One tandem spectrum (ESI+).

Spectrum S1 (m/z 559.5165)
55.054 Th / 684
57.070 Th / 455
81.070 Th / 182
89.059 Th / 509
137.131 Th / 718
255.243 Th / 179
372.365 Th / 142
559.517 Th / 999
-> Best ion formula, uncertain: C34H68N2NaO2+. Another ion of the same compound would help confirm this. Confidence 0.72. It comes off at 1405 s.
Peaks: m/z 55.054 C4H7+ | m/z 57.070 C4H9+ | m/z 81.070 C6H9+ | m/z 255.243 C15H31N2O+ | m/z 559.517 C34H68N2NaO2+ precursor

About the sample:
Organism: Tolypocladium inflatum
Acquired on: 6545 Q-TOF LC/MS
Preparation in this study: Fungal extracts were prefractionated and further separated by HPLC; fractions analysed on an Agilent 6545 Q-TOF LC/MS.
Dataset: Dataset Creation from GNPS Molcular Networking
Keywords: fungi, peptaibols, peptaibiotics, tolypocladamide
